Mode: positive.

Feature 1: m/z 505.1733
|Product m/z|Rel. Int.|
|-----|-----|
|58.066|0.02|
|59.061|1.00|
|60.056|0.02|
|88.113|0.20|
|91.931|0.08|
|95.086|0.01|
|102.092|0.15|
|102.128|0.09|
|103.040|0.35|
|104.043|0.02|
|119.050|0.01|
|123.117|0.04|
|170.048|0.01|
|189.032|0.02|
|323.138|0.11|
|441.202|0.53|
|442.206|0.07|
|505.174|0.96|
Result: Small ions: 103.040 C4H7O3+, 102.128 C6H16N+, 88.113 C5H14N+, 59.061 C2H7N2+. Observed at 1.8 min.

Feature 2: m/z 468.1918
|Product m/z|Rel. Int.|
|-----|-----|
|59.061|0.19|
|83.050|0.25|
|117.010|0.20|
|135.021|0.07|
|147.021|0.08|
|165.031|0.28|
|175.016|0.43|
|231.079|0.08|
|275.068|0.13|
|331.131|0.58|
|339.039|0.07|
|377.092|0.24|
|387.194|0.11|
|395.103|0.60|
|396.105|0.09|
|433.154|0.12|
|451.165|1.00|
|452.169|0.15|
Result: Small ions: 83.050 C5H7O+, 59.061 C2H7N2+. Formula candidates: C23H27ClN7O2+ (score 0.10, explains 87%). Observed at 1.8 min.

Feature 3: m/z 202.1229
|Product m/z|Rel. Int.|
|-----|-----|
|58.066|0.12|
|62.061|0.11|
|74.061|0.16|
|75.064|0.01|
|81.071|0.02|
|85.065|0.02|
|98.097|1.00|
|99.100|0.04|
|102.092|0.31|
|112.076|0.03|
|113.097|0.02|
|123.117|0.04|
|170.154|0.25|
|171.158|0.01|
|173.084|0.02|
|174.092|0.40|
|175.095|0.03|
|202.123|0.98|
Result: Ion C13H16NO+, likely [M+H]+ of C13H15NO; structure open. This scan alone may not settle the call. Observed at 1.7 min.
Peaks: 58.066 = C3H8N+ | 62.061 = C2H8NO+ | 74.061 = C3H8NO+ | 98.097 = C6H12N+ | 102.092 = C5H12NO+ | 174.092 = C11H12NO+ loss of C2H4 | 202.123 = C13H16NO+ precursor
Structure candidates for C13H15NO [M+H]+, most likely first: 6-ethoxy-2,4-dimethylquinoline, CCOc1ccc2nc(C)cc(C)c2c1 0.41 | other 0.59

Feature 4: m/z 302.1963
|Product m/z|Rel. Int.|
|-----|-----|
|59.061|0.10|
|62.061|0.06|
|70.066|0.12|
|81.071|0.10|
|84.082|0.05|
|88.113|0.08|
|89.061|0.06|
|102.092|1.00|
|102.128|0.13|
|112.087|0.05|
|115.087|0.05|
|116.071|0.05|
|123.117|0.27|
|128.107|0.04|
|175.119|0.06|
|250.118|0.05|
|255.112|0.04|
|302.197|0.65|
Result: Ion C15H28NO5+, likely [M+H]+ of C15H27NO5; structure open. Observed at 1.7 min.
Peaks: 62.061 = C2H8NO+ | 70.066 = C4H8N+ | 81.071 = C6H9+ | 84.082 = C5H10N+ | 88.113 = C5H14N+ | 89.061 = C4H9O2+ | 102.092 = C5H12NO+ | 102.128 = C6H16N+ | 116.071 = C5H10NO2+ | 123.117 = C9H15+ | 128.107 = C7H14NO+ | 302.197 = C15H28NO5+ precursor
Structure candidates for C15H27NO5 [M+H]+, most likely first: CC1(C)CC(OC(=O)CCC(=O)O)CC(C)(C)N1CCO 0.39 | CCON1C(C)(C)CC(OC(=O)CCC(=O)O)CC1(C)C 0.09 | other 0.52

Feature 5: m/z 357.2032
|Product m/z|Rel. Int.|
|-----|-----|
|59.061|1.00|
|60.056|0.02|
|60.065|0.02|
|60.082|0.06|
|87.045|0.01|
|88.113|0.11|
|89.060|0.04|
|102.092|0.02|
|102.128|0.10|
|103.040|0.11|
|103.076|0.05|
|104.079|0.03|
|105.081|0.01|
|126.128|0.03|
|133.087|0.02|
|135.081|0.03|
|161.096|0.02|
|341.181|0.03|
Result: Small ions: 103.040 C4H7O3+, 102.128 C6H16N+, 88.113 C5H14N+, 60.082 C3H10N+, 59.061 C2H7N2+. Formula candidates: C17H29N2O6+ (score 0.12, explains 84%). Observed at 1.8 min.

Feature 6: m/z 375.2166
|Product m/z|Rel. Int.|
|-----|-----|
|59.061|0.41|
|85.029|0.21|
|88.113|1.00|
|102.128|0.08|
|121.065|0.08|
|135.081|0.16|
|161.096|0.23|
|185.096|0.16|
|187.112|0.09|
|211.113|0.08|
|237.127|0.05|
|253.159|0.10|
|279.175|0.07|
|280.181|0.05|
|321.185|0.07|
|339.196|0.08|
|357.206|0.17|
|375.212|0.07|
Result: The ion is C22H31O5+. Some main peaks are unassigned, so the spectrum may be mixed. Observed at 1.8 min.

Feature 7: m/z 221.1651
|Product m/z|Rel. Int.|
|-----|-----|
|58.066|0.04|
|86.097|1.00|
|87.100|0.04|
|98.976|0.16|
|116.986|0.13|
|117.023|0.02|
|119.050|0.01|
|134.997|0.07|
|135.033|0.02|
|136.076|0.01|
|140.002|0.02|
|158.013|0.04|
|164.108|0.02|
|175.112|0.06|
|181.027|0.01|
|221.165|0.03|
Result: [M+H]+ of C13H20N2O, probably prilocaine, CCCNC(C)C(=O)Nc1ccccc1C. Observed at 1.8 min.
Peaks: 86.097 = C5H12N+ (*C(C)NCCC) | 175.112 = C12H15O+ loss of CH6N2 | 221.165 = C13H21N2O+ precursor
Structure candidates for C13H20N2O [M+H]+, most likely first: prilocaine, CCCNC(C)C(=O)Nc1ccccc1C 0.84 | 2-(diethylamino)-N-(2-methylphenyl)acetamide, CCN(CC)CC(=O)Nc1ccccc1C 0.05 | other 0.11

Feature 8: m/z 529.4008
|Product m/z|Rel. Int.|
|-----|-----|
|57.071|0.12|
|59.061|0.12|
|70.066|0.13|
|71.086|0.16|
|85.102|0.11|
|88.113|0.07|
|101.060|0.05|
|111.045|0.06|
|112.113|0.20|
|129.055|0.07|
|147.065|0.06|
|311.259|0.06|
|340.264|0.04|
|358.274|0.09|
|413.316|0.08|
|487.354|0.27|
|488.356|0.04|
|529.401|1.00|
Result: Ion C32H53N2O4+, likely [M]+ of C32H53N2O4; structure open. Likely class: Steroids and steroid derivatives. Observed at 1.8 min.
Peaks: 57.071 = C4H9+ | 59.061 = C2H7N2+ | 70.066 = C4H8N+ | 71.086 = C5H11+ | 85.102 = C6H13+ | 88.113 = C5H14N+ | 101.060 = C5H9O2+ | 111.045 = C6H7O2+ | 112.113 = C7H14N+ | 129.055 = C6H9O3+ | 147.065 = C6H11O4+ | 311.259 = C19H35O3+ | 340.264 = C23H34NO+ | 358.274 = C23H36NO2+ | 413.316 = C26H41N2O2+ | 487.354 = C29H47N2O4+ loss of C3H6 | 529.401 = C32H53N2O4+ precursor
Structure candidates, most likely first: Rocuronium, C=CC[N+]1(C2CC3C4CCC5CC(O)C(N6CCOCC6)CC5(C)C4CCC3(C)C2OC(C)=O)CCCC1 as [M]+ 0.30 | C=CC[N+]1(C2CC3C4CCC5CC(OC(C)=O)C(N6CCOCC6)CC5(C)C4CCC3(C)C2O)CCCC1 as [M]+ 0.27 | C=CC[N+]1(C2(N3CCOCC3)CC3(C)C(CCC4C3CCC3(C)C(OC(C)=O)CCC43)CC2O)CCCC1 as [M]+ 0.05 | C=CCC1CCCN1C1CC2C3CCC4CC(O)C(N5CCOCC5)CC4(C)C3CCC2(C)C1OC(C)=O as [M+H]+ 0.04 | other 0.34

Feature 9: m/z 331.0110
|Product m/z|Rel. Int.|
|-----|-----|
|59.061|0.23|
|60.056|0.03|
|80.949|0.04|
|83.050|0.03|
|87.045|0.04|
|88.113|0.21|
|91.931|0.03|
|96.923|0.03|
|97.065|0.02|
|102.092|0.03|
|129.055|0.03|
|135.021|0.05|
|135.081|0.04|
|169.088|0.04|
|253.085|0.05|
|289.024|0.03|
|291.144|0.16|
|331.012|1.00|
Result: Small ions: 88.113 C5H14N+, 87.045 C4H7O2+, 83.050 C5H7O+, 59.061 C2H7N2+. Observed at 1.7 min.

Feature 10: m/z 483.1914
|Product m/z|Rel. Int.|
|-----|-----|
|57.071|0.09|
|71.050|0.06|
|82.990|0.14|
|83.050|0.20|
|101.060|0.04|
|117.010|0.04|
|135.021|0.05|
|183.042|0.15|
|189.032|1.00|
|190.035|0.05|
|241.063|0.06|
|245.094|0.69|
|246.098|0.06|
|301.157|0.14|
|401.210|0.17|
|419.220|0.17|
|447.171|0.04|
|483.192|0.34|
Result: Reads as metal adduct ion. Observed at 1.8 min.

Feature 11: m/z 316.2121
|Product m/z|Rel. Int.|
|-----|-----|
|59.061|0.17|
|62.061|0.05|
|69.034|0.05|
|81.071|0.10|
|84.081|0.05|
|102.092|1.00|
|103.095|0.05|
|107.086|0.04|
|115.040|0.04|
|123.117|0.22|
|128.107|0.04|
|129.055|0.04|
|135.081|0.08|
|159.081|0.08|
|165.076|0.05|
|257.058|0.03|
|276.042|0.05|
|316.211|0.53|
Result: Ion C16H30NO5+, likely [M+H]+ of C16H29NO5; structure open. Observed at 1.8 min.
Peaks: 62.061 = C2H8NO+ | 69.034 = C4H5O+ | 81.071 = C6H9+ | 84.081 = C5H10N+ | 102.092 = C5H12NO+ | 107.086 = C8H11+ | 115.040 = C5H7O3+ | 123.117 = C9H15+ | 128.107 = C7H14NO+ | 129.055 = C6H9O3+ | 135.081 = C9H11O+ | 159.081 = C11H11O+ | 165.076 = C6H13O5+ | 316.211 = C16H30NO5+ precursor
Structure candidates for C16H29NO5 [M+H]+, most likely first: COC(=O)CCC(=O)OCCN1C(C)(C)CC(O)CC1(C)C 0.11 | CC1(C)CC(OC(=O)CCCC(=O)O)CC(C)(C)N1CCO (in silico) 0.03 | COC(=O)CCC(=O)OC1CC(C)(C)N(CCO)C(C)(C)C1 (in silico) 0.03 | other 0.83

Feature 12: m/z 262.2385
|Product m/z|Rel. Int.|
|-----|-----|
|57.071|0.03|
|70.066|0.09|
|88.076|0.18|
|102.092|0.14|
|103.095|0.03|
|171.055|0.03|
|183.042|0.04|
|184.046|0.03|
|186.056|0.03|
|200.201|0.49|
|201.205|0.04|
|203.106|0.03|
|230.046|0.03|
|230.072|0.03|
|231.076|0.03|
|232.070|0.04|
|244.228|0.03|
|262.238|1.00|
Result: [M+H]+ of C14H31NO3; best candidate, uncertain: 2-[2-(2-hydroxyethoxy)ethyl-octylamino]ethanol, CCCCCCCCN(CCO)CCOCCO. Likely class: Organonitrogen compounds. Observed at 1.9 min.
Peaks: 57.071 = C4H9+ | 70.066 = C4H8N+ | 88.076 = C4H10NO+ | 102.092 = C5H12NO+ | 200.201 = C12H26NO+ loss of C2H6O2 | 244.228 = C14H30NO2+ loss of H2O | 262.238 = C14H32NO3+ precursor
Structure candidates for C14H31NO3 [M+H]+, most likely first: 2-[2-(2-hydroxyethoxy)ethyl-octylamino]ethanol, CCCCCCCCN(CCO)CCOCCO 0.66 | other 0.34

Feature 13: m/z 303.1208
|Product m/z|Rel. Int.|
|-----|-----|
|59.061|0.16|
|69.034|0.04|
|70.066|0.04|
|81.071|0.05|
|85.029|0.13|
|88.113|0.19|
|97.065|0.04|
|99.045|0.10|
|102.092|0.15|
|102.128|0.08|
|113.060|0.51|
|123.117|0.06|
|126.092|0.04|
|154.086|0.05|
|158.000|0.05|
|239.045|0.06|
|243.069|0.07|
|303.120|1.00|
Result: Ion formula probably C15H20NaO5+. Another ion of the same compound would help confirm this. Observed at 1.8 min.
Peaks: 69.034 = C4H5O+ | 81.071 = C6H9+ | 85.029 = C4H5O2+ | 97.065 = C6H9O+ | 99.045 = C5H7O2+ | 113.060 = C6H9O2+ | 123.117 = C9H15+ | 303.120 = C15H20NaO5+ precursor

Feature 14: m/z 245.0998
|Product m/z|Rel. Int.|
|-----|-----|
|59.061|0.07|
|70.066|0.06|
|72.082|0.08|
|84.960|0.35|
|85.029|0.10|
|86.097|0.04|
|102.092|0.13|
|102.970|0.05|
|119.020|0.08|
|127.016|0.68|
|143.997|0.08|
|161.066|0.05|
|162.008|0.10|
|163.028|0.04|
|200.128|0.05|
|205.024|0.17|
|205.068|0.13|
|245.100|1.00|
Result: Ion formula probably C9H18NaO6+. The call may need more than this one scan. Observed at 1.7 min.

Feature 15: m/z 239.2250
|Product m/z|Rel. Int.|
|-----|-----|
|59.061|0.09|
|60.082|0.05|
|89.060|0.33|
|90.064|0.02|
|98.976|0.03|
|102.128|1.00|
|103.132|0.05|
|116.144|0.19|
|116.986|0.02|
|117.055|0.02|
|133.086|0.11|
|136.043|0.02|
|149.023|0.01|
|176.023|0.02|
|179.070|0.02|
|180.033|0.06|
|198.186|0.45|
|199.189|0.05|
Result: Small ions: 116.144 C7H18N+, 102.128 C6H16N+, 59.061 C2H7N2+. Observed at 1.7 min.

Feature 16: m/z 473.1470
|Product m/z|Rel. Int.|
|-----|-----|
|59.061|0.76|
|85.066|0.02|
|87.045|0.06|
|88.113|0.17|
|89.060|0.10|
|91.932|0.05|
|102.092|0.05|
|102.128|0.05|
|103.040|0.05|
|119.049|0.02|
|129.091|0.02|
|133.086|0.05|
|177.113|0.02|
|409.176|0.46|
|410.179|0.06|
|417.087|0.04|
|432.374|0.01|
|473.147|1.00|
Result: Small ions: 103.040 C4H7O3+, 102.128 C6H16N+, 89.060 C4H9O2+, 88.113 C5H14N+, 87.045 C4H7O2+, 59.061 C2H7N2+. Observed at 1.8 min.

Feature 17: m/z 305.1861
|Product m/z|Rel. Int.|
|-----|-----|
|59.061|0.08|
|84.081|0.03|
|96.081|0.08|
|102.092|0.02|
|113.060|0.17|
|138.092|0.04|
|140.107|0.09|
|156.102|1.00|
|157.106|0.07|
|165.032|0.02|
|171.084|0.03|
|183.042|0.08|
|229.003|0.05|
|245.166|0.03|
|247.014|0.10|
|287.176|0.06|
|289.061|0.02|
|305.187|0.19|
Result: Ion C17H25N2O3+, likely [M+H]+ of C17H24N2O3; structure open. Observed at 1.8 min.
Peaks: 59.061 = C2H7N2+ | 96.081 = C6H10N+ | 113.060 = C6H9O2+ | 140.107 = C8H14NO+ | 156.102 = C8H14NO2+ | 287.176 = C17H23N2O2+ loss of H2O | 305.187 = C17H25N2O3+ precursor
Structure candidates for C17H24N2O3 [M+H]+, most likely first: N-Methylnorcarfentanil, CCC(=O)N(c1ccccc1)C1(C(=O)OC)CCN(C)CC1 0.18 | other 0.82

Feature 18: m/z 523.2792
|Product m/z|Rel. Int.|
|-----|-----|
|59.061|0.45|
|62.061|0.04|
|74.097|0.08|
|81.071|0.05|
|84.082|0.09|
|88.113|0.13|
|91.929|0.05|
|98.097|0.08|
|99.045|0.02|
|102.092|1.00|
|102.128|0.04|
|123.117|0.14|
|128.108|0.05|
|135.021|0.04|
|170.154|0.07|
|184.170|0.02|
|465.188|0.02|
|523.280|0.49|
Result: Small ions: 123.117 C9H15+, 98.097 C6H12N+, 88.113 C5H14N+, 84.082 C5H10N+, 81.071 C6H9+, 74.097 C4H12N+, 59.061 C2H7N2+. Observed at 1.8 min.

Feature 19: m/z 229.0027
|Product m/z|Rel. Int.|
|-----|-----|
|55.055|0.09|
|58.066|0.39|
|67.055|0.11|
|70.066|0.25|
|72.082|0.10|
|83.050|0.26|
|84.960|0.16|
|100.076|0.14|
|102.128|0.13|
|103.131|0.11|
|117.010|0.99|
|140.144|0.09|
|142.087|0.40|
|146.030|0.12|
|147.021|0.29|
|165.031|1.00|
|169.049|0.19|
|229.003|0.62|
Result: Unknown. Observed at 1.7 min.

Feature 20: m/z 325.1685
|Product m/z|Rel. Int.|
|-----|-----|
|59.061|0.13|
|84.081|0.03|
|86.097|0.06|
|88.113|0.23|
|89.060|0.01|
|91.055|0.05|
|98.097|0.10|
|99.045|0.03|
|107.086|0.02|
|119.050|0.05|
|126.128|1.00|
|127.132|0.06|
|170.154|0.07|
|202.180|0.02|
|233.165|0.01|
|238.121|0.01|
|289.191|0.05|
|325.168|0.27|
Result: Ion formula probably C17H26ClN2O2+. Observed at 1.9 min.
Peaks: 59.061 = C2H7N2+ | 86.097 = C5H12N+ | 88.113 = C5H14N+ | 91.055 = C7H7+ | 98.097 = C6H12N+ | 119.050 = C8H7O+ | 126.128 = C8H16N+ | 170.154 = C10H20NO+ | 289.191 = C17H25N2O2+ loss of HCl | 325.168 = C17H26ClN2O2+ precursor
Structure candidates for C17H25ClN2O2 [M+H]+, most likely first: CCCN1CCCCC1C(=O)Nc1c(C)cc(Cl)c(O)c1C (in silico) 0.06 | CCC1CCCCN1CC(=O)Nc1cc(C)c(Cl)cc1OC 0.05 | other 0.89

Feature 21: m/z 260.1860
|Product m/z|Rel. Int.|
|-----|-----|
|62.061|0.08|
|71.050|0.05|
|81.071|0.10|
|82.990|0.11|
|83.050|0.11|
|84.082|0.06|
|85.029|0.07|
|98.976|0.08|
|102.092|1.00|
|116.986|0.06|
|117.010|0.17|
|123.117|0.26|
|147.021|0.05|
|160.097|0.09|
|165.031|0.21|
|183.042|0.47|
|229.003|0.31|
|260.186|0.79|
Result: Ion formula probably C13H26NO4+. Observed at 1.8 min.
Peaks: 62.061 = C2H8NO+ | 71.050 = C4H7O+ | 81.071 = C6H9+ | 83.050 = C5H7O+ | 84.082 = C5H10N+ | 85.029 = C4H5O2+ | 102.092 = C5H12NO+ | 123.117 = C9H15+ | 160.097 = C7H14NO3+ | 260.186 = C13H26NO4+ precursor

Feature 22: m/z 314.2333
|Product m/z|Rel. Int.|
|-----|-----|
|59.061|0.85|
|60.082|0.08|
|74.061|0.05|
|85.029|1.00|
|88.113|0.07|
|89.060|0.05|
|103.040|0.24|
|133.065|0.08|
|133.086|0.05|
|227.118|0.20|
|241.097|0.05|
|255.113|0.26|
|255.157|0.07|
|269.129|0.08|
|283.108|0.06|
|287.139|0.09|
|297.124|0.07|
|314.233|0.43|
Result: The ion is C17H32NO4+. Observed at 1.9 min.

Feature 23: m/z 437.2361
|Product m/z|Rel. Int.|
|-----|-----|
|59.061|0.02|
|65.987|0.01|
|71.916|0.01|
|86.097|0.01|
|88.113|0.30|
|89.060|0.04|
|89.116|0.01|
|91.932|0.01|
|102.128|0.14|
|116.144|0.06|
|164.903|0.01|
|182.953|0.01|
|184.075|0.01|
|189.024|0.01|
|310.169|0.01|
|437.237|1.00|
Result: Small ions: 116.144 C7H18N+, 102.128 C6H16N+, 89.060 C4H9O2+, 88.113 C5H14N+, 59.061 C2H7N2+. Observed at 1.7 min.

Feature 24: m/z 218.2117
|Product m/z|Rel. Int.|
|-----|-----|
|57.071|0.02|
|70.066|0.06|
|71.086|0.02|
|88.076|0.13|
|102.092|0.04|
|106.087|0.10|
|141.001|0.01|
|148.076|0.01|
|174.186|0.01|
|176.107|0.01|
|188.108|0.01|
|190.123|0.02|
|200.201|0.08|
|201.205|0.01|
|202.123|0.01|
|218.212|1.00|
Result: [M+H]+ of C12H27NO2; best candidate, uncertain: 2-[2-hydroxyethyl(octyl)amino]ethanol, CCCCCCCCN(CCO)CCO. Likely class: Organonitrogen compounds. Observed at 1.8 min.
Peaks: 57.071 = C4H9+ | 70.066 = C4H8N+ | 71.086 = C5H11+ | 88.076 = C4H10NO+ | 102.092 = C5H12NO+ | 106.087 = C4H12NO2+ | 174.186 = C10H24NO+ loss of C2H4O | 200.201 = C12H26NO+ loss of H2O | 218.212 = C12H28NO2+ precursor
Structure candidates, most likely first: 2-[2-hydroxyethyl(octyl)amino]ethanol, CCCCCCCCN(CCO)CCO as [M+H]+ 0.59 | Dodecanoic acid, CCCCCCCCCCCC(=O)O as [M+NH4]+ 0.07 | other 0.34

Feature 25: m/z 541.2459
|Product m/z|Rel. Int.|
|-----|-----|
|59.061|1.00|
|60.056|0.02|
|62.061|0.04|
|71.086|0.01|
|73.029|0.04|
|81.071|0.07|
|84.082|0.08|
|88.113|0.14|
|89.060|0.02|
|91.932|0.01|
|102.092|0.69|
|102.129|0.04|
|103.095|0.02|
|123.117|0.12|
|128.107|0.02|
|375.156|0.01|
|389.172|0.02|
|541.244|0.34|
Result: Small ions: 123.117 C9H15+, 88.113 C5H14N+, 84.082 C5H10N+, 81.071 C6H9+, 59.061 C2H7N2+. Observed at 1.8 min.

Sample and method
Sample origin: Homo sapiens
Instrument: Q-Exactive
Preparation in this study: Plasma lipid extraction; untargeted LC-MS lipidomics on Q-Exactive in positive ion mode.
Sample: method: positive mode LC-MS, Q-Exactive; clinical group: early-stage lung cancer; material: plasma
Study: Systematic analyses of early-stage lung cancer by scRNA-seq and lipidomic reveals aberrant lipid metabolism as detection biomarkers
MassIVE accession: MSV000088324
